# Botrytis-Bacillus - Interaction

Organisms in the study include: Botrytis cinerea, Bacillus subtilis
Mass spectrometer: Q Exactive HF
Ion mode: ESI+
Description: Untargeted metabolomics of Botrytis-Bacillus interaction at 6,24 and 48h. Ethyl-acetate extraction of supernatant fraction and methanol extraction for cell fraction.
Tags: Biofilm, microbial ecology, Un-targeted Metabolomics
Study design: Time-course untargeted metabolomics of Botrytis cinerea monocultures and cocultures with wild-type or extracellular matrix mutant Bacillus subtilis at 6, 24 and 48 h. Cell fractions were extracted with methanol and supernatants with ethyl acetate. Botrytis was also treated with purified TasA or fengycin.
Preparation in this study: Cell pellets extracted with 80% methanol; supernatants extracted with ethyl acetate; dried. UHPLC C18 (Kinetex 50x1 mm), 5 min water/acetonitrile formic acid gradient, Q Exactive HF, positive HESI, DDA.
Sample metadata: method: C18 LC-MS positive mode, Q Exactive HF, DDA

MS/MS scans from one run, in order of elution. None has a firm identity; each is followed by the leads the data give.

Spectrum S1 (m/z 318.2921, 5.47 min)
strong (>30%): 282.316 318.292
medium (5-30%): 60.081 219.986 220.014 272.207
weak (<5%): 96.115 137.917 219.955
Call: Tentative composition C19H41ClN+. This scan alone may not settle the call. Confidence 0.89.
Peak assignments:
- 60.081 = C3H10N+
- 282.316 = C19H40N+ (loss of HCl)
- 318.292 = precursor

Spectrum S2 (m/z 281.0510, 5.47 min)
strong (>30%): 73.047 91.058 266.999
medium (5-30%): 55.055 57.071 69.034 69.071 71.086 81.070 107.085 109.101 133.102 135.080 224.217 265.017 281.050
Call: Likely siloxane background ion. Confidence 0.95.

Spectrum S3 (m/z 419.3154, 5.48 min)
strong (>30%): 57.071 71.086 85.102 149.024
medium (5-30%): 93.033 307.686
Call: Likely formula C26H42O4 ([M+H]+, ion C26H43O4+). Likely class: Benzene and substituted derivatives. Confidence 0.98.
Structure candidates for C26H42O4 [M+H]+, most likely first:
- Diisononyl phthalate, CC(C)CCCCCCOC(=O)c1ccccc1C(=O)OCCCCCCC(C)C, p=30%
- Bis(3,5,5-trimethylhexyl) phthalate, CC(CCOC(=O)c1ccccc1C(=O)OCCC(C)CC(C)(C)C)CC(C)(C)C, p=5%
- bis(2,4-dimethylheptyl) benzene-1,2-dicarboxylate, CCCC(C)CC(C)COC(=O)c1ccccc1C(=O)OCC(C)CC(C)CCC, p=3%
- something else, p=62%
Peak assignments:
- 57.071 = C4H9+
- 71.086 = C5H11+
- 85.102 = C6H13+
- 93.033 = C6H5O+
- 149.024 = C8H5O3+

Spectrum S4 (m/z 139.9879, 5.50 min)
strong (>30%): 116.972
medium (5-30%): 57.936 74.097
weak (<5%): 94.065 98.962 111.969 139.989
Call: Likely inorganic or metal-containing ion. Confidence 0.80.

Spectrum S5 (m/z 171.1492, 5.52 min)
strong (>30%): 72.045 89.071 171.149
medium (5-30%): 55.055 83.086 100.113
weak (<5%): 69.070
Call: Likely formula C9H18N2O ([M+H]+, ion C9H19N2O+). Confidence 0.90.
Structure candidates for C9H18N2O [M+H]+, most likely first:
- 3-Cyclohexyl-1,1-dimethylurea, CN(C)C(=O)NC1CCCCC1, p=28%
- something else, p=72%
Peak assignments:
- 55.055 = C4H7+
- 72.045 = C3H6NO+ (loss of C6H13N)
- 83.086 = C6H11+ (loss of C3H8N2O)
- 89.071 = C3H9N2O+ (loss of C6H10)
- 100.113 = C6H14N+ (loss of C3H5NO)
- 171.149 = precursor

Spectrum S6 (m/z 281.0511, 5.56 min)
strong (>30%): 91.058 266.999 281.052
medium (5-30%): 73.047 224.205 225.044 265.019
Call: Likely siloxane background ion. Confidence 0.95.

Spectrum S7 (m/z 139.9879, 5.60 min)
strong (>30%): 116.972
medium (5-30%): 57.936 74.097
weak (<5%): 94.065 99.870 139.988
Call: Likely inorganic or metal-containing ion. This scan alone may not settle the call. Confidence 0.78.

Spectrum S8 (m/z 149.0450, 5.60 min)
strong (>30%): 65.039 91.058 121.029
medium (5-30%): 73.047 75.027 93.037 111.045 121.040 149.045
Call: Fragments with one fitting formula: 121.040 C6H5N2O+, 111.045 C6H7O2+.

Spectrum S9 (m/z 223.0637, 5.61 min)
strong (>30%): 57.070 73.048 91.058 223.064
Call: Likely metal adduct ion. This scan alone may not settle the call. Confidence 0.82.

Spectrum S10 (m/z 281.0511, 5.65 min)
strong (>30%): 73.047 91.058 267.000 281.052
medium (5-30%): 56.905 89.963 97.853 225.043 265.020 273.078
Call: Likely siloxane background ion. Confidence 0.95.

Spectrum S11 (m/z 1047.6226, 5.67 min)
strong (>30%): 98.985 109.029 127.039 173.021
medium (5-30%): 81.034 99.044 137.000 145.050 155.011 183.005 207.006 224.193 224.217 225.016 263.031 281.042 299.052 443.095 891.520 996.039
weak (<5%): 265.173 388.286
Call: Tentative composition C50H96O20P+. Confidence 0.70.
Structure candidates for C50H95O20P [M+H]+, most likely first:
- CCCCCCCCCCCCCCCC(=O)OCC(COC1OC(COC2OC(COP(=O)(O)OCC(O)CO)C(O)C(O)C2O)C(O)C(O)C1O)OC(=O)CCCCCCCCCCCCCCC, p=13%
- something else, p=87%
Peak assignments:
- 81.034 = C5H5O+
- 98.985 = H4O4P+
- 99.044 = C5H7O2+
- 109.029 = C6H5O2+
- 127.039 = C6H7O3+
- 137.000 = C3H6O4P+
- 145.050 = C6H9O4+
- 155.011 = C3H8O5P+
- 173.021 = C3H10O6P+
- 183.005 = C4H8O6P+
- 207.006 = C6H8O6P+
- 225.016 = C6H10O7P+
- 299.052 = C9H16O9P+

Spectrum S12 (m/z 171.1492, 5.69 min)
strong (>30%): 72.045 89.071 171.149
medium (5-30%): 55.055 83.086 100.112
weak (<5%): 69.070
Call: Likely formula C9H18N2O ([M+H]+, ion C9H19N2O+). Confidence 0.90.
Structure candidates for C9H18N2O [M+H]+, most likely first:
- 3-Cyclohexyl-1,1-dimethylurea, CN(C)C(=O)NC1CCCCC1, p=28%
- something else, p=72%
Peak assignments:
- 55.055 = C4H7+
- 72.045 = C3H6NO+ (loss of C6H13N)
- 83.086 = C6H11+ (loss of C3H8N2O)
- 89.071 = C3H9N2O+ (loss of C6H10)
- 100.112 = C6H14N+ (loss of C3H5NO)
- 171.149 = precursor

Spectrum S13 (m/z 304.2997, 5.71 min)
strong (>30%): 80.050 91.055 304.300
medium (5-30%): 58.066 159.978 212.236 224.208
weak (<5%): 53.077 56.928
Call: Tentatively Benzododecinium, CCCCCCCCCCCC[N+](C)(C)Cc1ccccc1 or a related isomer (C21H38N, [M]+). Confidence 0.68.
Structure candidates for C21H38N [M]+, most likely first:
- Benzododecinium, CCCCCCCCCCCC[N+](C)(C)Cc1ccccc1, p=68%
- Cetylpyridinium, CCCCCCCCCCCCCCCC[n+]1ccccc1, p=6%
- something else, p=26%
Peak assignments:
- 58.066 = C3H8N+
- 80.050 = C5H6N+
- 91.055 = C7H7+
- 304.300 = precursor

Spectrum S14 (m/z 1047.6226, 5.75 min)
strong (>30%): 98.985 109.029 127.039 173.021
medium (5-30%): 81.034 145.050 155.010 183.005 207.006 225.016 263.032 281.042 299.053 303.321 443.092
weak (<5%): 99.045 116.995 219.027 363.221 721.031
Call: Likely formula C50H95O20P ([M+H]+, ion C50H96O20P+). Confidence 0.70.
Structure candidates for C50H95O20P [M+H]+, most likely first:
- CCCCCCCCCCCCCCCC(=O)OCC(COC1OC(COC2OC(COP(=O)(O)OCC(O)CO)C(O)C(O)C2O)C(O)C(O)C1O)OC(=O)CCCCCCCCCCCCCCC, p=13%
- something else, p=87%
Peak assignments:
- 81.034 = C5H5O+
- 98.985 = H4O4P+
- 99.045 = C5H7O2+
- 109.029 = C6H5O2+
- 127.039 = C6H7O3+
- 145.050 = C6H9O4+
- 155.010 = C3H8O5P+
- 173.021 = C3H10O6P+
- 183.005 = C4H8O6P+
- 207.006 = C6H8O6P+
- 225.016 = C6H10O7P+
- 263.032 = C9H12O7P+
- 281.042 = C9H14O8P+
- 299.053 = C9H16O9P+

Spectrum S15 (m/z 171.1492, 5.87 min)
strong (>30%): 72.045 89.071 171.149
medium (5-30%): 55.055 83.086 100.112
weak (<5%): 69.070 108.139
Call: Likely formula C9H18N2O ([M+H]+, ion C9H19N2O+). Confidence 0.90.
Structure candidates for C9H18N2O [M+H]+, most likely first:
- 3-Cyclohexyl-1,1-dimethylurea, CN(C)C(=O)NC1CCCCC1, p=28%
- something else, p=72%
Peak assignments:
- 55.055 = C4H7+
- 72.045 = C3H6NO+ (loss of C6H13N)
- 83.086 = C6H11+ (loss of C3H8N2O)
- 89.071 = C3H9N2O+ (loss of C6H10)
- 100.112 = C6H14N+ (loss of C3H5NO)
- 171.149 = precursor
